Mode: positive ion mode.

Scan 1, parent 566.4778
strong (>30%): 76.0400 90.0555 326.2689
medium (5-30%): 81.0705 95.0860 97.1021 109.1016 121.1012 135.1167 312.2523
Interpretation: [M+H]+ of C34H63NO5; a weak lead is CC(C)CCCCCCCC=CCCC(=O)OC(CCCCCCCCCCCC(C)C)CC(=O)NCC(=O)O or something close to it. (p = 0.50). Elutes at 12.1 min.
Chance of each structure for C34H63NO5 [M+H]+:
- CC(C)CCCCCCCC=CCCC(=O)OC(CCCCCCCCCCCC(C)C)CC(=O)NCC(=O)O, p=0.10
- CCCCCC=CCCCCCCCC(=O)OC(CCCCCCCC)CCCCCCCC(=O)NCC(=O)O, p=0.08
- 2-[8-[(Z)-hexadec-9-enoyl]oxyhexadecanoylamino]acetic acid, CCCCCCC=CCCCCCCCC(=O)OC(CCCCCCCC)CCCCCCC(=O)NCC(=O)O, p=0.04
- not listed, p=0.78
Peak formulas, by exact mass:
- 76.0400 C2H6NO2+
- 81.0705 C6H9+
- 90.0555 C3H8NO2+
- 95.0860 C7H11+
- 97.1021 C7H13+
- 109.1016 C8H13+
- 121.1012 C9H13+
- 135.1167 C10H15+
- 326.2689 C19H36NO3+

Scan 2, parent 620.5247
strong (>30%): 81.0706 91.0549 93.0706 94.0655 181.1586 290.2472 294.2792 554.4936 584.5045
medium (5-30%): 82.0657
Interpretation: A weak lead: Cer 38:4;O4, C38H69NO5, [M+H]+. (p = 0.53). Elutes at 12.1 min.
Peak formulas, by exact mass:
- 81.0706 C6H9+
- 82.0657 C5H8N+
- 91.0549 C7H7+
- 93.0706 C7H9+
- 94.0655 C6H8N+
- 181.1586 C12H21O+
- 294.2792 C19H36NO+
- 554.4936 C37H64NO2+ loss of CH6O3
- 584.5045 C38H66NO3+ loss of 2 H2O

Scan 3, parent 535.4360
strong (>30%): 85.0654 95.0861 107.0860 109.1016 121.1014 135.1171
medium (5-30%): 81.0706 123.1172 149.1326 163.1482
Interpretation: Ion formula probably C33H59O5+. (p = 0.61). Elutes at 12.2 min.
Peak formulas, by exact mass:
- 81.0706 C6H9+
- 85.0654 C5H9O+
- 95.0861 C7H11+
- 107.0860 C8H11+
- 109.1016 C8H13+
- 121.1014 C9H13+
- 123.1172 C9H15+
- 135.1171 C10H15+
- 149.1326 C11H17+
- 163.1482 C12H19+

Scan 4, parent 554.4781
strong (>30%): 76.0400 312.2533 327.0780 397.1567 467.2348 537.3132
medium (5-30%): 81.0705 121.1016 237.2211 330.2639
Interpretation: The ion is C33H64NO5+. This scan alone may not settle the call. Some main peaks are unassigned, so the spectrum may be mixed. Elutes at 12.2 min.

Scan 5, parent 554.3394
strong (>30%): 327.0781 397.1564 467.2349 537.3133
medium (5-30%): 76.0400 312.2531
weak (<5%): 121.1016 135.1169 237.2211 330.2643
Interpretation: Ion formula probably C33H49NO4P+. (p = 0.73). Elutes at 12.2 min.
Chance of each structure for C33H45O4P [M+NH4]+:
- tris[4-(2-methylbutan-2-yl)phenyl] phosphate, CCC(C)(C)c1ccc(OP(=O)(Oc2ccc(C(C)(C)CC)cc2)Oc2ccc(C(C)(C)CC)cc2)cc1, p=0.46
- tris(4-pentylphenyl) phosphate, CCCCCc1ccc(OP(=O)(Oc2ccc(CCCCC)cc2)Oc2ccc(CCCCC)cc2)cc1, p=0.05
- not listed, p=0.49
Peak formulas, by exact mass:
- 237.2211 C16H29O+
- 327.0781 C18H16O4P+
- 397.1564 C23H26O4P+
- 467.2349 C28H36O4P+ loss of C5H13N
- 537.3133 C33H46O4P+ loss of NH3

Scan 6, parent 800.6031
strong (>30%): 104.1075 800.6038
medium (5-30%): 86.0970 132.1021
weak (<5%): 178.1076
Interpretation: Ion formula probably C48H82NO8+. Elutes at 12.2 min.
Peak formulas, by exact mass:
- 86.0970 C5H12N+
- 104.1075 C5H14NO+
- 132.1021 C6H14NO2+
- 800.6038 precursor

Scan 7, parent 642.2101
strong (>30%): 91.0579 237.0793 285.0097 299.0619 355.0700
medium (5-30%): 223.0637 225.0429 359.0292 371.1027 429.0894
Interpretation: Likely siloxane background ion. (p = 0.95). Elutes at 12.2 min.

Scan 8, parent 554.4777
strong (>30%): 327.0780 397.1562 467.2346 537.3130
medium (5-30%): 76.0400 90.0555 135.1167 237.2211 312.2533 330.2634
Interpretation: The ion is C33H64NO5+. This scan alone may not settle the call. Some main peaks are unassigned, so the spectrum may be mixed. Elutes at 12.3 min.

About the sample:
Source given for the study: Lingulodinium
Acquired on: Q Exactive
Study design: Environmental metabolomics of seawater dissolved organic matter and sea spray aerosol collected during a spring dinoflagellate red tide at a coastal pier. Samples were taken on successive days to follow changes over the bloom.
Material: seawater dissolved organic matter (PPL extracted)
Setting: coastal pier, red tide bloom
Method: positive mode
Data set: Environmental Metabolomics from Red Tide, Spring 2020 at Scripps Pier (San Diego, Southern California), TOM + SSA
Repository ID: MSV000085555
